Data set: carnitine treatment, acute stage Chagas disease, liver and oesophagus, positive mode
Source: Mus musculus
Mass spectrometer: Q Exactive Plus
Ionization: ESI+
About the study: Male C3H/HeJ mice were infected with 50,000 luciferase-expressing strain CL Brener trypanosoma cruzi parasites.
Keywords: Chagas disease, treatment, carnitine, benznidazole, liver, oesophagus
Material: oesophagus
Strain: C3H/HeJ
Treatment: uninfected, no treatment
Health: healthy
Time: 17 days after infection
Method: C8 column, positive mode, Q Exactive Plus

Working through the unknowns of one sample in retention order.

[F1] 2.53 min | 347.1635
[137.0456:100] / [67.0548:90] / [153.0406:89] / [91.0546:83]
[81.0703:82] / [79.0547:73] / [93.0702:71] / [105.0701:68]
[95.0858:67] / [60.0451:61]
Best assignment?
Small ions: 105.0701 C8H9+, 95.0858 C7H11+, 93.0702 C7H9+, 91.0546 C7H7+, 81.0703 C6H9+, 79.0547 C6H7+, 67.0548 C5H7+, 60.0451 C2H6NO+. Often a marker: 91.0546 (benzyl or tropylium); isomers are possible.

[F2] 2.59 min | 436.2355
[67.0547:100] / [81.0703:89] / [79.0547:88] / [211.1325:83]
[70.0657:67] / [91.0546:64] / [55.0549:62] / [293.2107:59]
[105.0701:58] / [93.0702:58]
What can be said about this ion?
Small ions: 105.0701 C8H9+, 93.0702 C7H9+, 91.0546 C7H7+, 81.0703 C6H9+, 79.0547 C6H7+, 70.0657 C4H8N+, 67.0547 C5H7+, 55.0549 C4H7+. Often a marker: 91.0546 (benzyl or tropylium), 70.0657 (proline immonium); isomers are possible. Formula candidates: C20H38NO7S+ (96% of fragment height).

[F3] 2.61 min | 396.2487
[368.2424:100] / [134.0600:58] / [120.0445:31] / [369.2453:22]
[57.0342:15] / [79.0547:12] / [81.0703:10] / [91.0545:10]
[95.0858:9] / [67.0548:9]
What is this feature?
Small ions: 95.0858 C7H11+, 91.0545 C7H7+, 81.0703 C6H9+, 79.0547 C6H7+, 67.0548 C5H7+, 57.0342 C3H5O+.

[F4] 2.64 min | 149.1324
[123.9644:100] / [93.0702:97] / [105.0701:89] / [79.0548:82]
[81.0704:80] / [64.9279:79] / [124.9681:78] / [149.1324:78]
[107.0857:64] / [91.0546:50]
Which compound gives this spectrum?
Losses from the precursor: C3H6 to 107.0857, C4H8 to 93.0702, C5H8 to 81.0704. The ion is C11H17+.

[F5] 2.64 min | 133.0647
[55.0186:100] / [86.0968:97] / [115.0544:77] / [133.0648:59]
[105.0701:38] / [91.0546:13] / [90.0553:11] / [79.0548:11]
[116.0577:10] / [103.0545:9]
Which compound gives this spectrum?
Losses from the precursor: H2O to 115.0544, CO to 105.0701, C2H2O to 91.0546, C6H6 to 55.0186. Small ions: 115.0544 C9H7+, 105.0701 C8H9+, 103.0545 C8H7+, 91.0546 C7H7+, 86.0968 C5H12N+, 79.0548 C6H7+, 55.0186 C3H3O+. Often a marker: 86.0968 (leucine or isoleucine immonium); isomers are possible.

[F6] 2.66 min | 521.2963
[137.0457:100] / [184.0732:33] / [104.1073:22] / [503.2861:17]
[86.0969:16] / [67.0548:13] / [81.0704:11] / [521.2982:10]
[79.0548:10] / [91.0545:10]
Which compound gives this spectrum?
Losses from the precursor: H2O to 503.2861. Small ions: 104.1073 C5H14NO+, 91.0545 C7H7+, 86.0969 C5H12N+, 81.0704 C6H9+, 79.0548 C6H7+, 67.0548 C5H7+. Often a marker: 104.1073 (choline); isomers are possible. Formula candidates: C26H41N4O7+ (93% of fragment height).

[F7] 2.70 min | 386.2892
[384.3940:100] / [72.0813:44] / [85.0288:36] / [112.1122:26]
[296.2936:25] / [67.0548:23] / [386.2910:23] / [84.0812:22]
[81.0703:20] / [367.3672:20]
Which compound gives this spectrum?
Best ion formula, uncertain: C21H40NO5+.

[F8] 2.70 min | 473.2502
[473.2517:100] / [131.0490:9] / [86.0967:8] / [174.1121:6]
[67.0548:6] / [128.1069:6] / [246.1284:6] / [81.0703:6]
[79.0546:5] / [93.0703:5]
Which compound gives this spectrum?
Small ions: 93.0703 C7H9+, 86.0967 C5H12N+, 81.0703 C6H9+, 79.0546 C6H7+, 67.0548 C5H7+.

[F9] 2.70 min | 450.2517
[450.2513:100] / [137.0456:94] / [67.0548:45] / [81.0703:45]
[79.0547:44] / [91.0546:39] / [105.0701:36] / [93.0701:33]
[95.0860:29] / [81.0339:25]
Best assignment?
Small ions: 105.0701 C8H9+, 95.0860 C7H11+, 93.0701 C7H9+, 91.0546 C7H7+, 81.0703 C6H9+, 81.0339 C5H5O+, 79.0547 C6H7+, 67.0548 C5H7+. Often a marker: 91.0546 (benzyl or tropylium); isomers are possible.

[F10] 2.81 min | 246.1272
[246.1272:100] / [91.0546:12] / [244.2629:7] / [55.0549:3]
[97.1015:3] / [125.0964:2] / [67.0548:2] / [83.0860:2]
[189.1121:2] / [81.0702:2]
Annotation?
Best ion formula, uncertain: C18H16N+. This scan alone may not settle the call.

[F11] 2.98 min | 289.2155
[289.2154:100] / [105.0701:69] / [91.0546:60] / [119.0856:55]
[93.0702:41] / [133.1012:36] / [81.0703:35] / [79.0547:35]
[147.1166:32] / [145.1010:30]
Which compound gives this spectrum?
Small ions: 147.1166 C11H15+, 133.1012 C10H13+, 119.0856 C9H11+, 105.0701 C8H9+, 93.0702 C7H9+, 91.0546 C7H7+, 81.0703 C6H9+, 79.0547 C6H7+. Often a marker: 91.0546 (benzyl or tropylium); isomers are possible.

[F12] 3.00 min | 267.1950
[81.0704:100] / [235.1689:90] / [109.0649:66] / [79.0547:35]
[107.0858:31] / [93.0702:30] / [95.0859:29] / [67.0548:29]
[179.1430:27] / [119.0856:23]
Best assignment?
Losses from the precursor: CH4O to 235.1689. A weak lead: FA 15:3;O methyl ester, C16H26O3, [M+H]+.

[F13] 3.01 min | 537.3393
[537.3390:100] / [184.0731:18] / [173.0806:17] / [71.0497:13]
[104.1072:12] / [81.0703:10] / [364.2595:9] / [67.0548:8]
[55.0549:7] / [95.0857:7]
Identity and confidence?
Small ions: 104.1072 C5H14NO+, 95.0857 C7H11+, 81.0703 C6H9+, 71.0497 C4H7O+, 67.0548 C5H7+, 55.0549 C4H7+. Often a marker: 104.1072 (choline); isomers are possible.

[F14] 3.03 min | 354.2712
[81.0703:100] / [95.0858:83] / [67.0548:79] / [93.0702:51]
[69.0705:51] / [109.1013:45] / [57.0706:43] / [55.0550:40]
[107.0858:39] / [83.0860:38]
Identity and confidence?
Small ions: 109.1013 C8H13+, 95.0858 C7H11+, 93.0702 C7H9+, 81.0703 C6H9+, 69.0705 C5H9+, 67.0548 C5H7+, 57.0706 C4H9+, 55.0550 C4H7+.

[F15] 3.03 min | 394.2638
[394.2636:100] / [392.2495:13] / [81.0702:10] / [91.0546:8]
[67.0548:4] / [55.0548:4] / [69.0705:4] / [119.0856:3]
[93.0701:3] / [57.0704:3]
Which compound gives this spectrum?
Best ion formula, uncertain: C21H38NaO5+. What was isolated is the M+1 isotope of that ion.

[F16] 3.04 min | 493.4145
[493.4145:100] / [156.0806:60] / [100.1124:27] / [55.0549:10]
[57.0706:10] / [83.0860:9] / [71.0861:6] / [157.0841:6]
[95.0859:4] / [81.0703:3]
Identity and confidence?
C33H53N2O+; most likely C33H53N2O as [M]+. No structure assigned. Class: Pyridines and derivatives.

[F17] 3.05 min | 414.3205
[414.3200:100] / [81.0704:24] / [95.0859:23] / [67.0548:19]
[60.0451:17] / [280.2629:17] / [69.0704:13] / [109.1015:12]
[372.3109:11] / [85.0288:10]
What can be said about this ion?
Losses from the precursor: C2H2O to 372.3109. Best ion formula, uncertain: C23H44NO5+.

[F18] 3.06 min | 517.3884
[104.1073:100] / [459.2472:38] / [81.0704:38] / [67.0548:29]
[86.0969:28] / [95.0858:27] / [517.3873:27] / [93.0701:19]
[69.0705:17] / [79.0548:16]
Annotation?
Small ions: 104.1073 C5H14NO+, 95.0858 C7H11+, 93.0701 C7H9+, 86.0969 C5H12N+, 81.0704 C6H9+, 79.0548 C6H7+, 69.0705 C5H9+, 67.0548 C5H7+. Often a marker: 104.1073 (choline); isomers are possible.

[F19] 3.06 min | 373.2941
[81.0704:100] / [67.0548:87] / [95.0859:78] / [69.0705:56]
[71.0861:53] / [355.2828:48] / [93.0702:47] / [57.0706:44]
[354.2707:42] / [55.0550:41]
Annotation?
A weak lead: MG 18:1;O, C21H40O5, [M+H]+.

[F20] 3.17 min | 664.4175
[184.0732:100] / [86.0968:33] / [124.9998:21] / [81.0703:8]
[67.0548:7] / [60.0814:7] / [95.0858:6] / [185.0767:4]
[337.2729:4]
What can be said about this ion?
Best ion formula, uncertain: C33H63NO10P+.

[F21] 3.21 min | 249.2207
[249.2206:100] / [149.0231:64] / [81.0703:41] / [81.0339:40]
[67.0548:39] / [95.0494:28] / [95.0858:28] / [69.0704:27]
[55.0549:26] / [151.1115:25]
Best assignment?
The ion is C17H29O+.

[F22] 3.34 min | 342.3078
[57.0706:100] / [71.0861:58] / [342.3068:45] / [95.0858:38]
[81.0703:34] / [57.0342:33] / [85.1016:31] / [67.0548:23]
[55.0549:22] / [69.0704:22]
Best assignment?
A weak lead: MG 18:0, C21H42O4, [M+H-H2O]+. What was isolated is the M+1 isotope of that ion.

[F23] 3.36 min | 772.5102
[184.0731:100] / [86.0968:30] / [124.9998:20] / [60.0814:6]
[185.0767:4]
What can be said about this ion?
Best ion formula, uncertain: C41H75NO10P+. Class: Glycerophospholipids.

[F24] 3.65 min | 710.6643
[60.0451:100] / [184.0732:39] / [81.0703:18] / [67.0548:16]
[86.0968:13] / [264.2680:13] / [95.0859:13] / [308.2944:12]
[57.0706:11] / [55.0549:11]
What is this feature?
Small ions: 95.0859 C7H11+, 86.0968 C5H12N+, 81.0703 C6H9+, 67.0548 C5H7+, 60.0451 C2H6NO+, 57.0706 C4H9+, 55.0549 C4H7+.

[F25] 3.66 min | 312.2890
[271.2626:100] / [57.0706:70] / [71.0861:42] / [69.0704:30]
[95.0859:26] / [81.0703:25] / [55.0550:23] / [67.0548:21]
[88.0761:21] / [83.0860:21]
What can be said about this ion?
Best ion formula, uncertain: C19H38NO2+.

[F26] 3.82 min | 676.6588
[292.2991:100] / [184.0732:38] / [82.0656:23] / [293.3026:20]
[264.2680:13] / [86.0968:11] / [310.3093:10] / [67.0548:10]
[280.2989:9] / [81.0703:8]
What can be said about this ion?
Small ions: 86.0968 C5H12N+, 82.0656 C5H8N+, 81.0703 C6H9+, 67.0548 C5H7+.

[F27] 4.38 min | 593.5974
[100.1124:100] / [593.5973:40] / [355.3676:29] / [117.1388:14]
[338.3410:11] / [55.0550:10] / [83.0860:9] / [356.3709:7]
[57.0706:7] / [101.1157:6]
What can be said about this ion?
[M+H]+ of C38H76N2O2; a weak lead is N-[6-(hexadecanoylamino)hexyl]hexadecanamide, CCCCCCCCCCCCCCCC(=O)NCCCCCCNC(=O)CCCCCCCCCCCCCCC or something close to it. Class: Fatty Acyls.
Candidates for C38H76N2O2 [M+H]+, with the chance of each: N-[6-(hexadecanoylamino)hexyl]hexadecanamide, CCCCCCCCCCCCCCCC(=O)NCCCCCCNC(=O)CCCCCCCCCCCCCCC (0.54) | N-[5-(hexadecanoylamino)-3-methylpentyl]hexadecanamide, CCCCCCCCCCCCCCCC(=O)NCCC(C)CCNC(=O)CCCCCCCCCCCCCCC (0.03) | none of these (0.43)

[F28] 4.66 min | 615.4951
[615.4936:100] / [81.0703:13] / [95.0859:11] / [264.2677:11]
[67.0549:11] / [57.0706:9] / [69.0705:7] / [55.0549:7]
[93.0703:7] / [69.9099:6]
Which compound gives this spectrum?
Small ions: 95.0859 C7H11+, 93.0703 C7H9+, 81.0703 C6H9+, 69.0705 C5H9+, 67.0549 C5H7+, 57.0706 C4H9+, 55.0549 C4H7+.

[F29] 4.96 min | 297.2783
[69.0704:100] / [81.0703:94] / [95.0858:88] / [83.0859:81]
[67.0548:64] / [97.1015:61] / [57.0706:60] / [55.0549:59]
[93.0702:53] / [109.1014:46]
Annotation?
A weak lead: FA 18:1 methyl ester, C19H36O2, [M+H]+.

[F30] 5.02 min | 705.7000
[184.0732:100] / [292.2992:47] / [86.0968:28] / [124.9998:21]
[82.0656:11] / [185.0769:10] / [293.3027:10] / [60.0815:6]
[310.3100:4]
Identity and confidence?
Small ions: 86.0968 C5H12N+, 82.0656 C5H8N+, 60.0815 C3H10N+.

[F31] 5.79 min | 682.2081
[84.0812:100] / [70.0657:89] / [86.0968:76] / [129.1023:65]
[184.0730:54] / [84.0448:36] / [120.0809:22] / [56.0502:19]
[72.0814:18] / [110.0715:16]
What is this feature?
Small ions: 120.0809 C8H10N+, 110.0715 C5H8N3+, 86.0968 C5H12N+, 84.0812 C5H10N+, 84.0448 C4H6NO+, 72.0814 C4H10N+, 70.0657 C4H8N+, 56.0502 C3H6N+. Often a marker: 120.0809 (phenylalanine immonium), 110.0715 (histidine immonium), 84.0812 (lysine or pipecolate immonium); isomers are possible.

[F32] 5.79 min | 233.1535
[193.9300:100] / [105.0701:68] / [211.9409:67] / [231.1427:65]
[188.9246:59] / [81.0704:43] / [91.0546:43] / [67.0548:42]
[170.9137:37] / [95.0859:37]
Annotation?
Small ions: 105.0701 C8H9+, 95.0859 C7H11+, 91.0546 C7H7+, 81.0704 C6H9+, 67.0548 C5H7+. Often a marker: 91.0546 (benzyl or tropylium); isomers are possible.

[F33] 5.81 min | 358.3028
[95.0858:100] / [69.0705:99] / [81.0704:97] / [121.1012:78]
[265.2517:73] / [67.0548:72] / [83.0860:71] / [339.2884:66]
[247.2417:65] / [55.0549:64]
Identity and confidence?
Small ions: 121.1012 C9H13+, 95.0858 C7H11+, 83.0860 C6H11+, 81.0704 C6H9+, 69.0705 C5H9+, 67.0548 C5H7+, 55.0549 C4H7+.

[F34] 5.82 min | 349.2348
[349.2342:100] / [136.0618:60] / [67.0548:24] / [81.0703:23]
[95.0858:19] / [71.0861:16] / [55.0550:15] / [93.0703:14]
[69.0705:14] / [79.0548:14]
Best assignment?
Small ions: 95.0858 C7H11+, 93.0703 C7H9+, 81.0703 C6H9+, 79.0548 C6H7+, 71.0861 C5H11+, 69.0705 C5H9+, 67.0548 C5H7+, 55.0550 C4H7+.
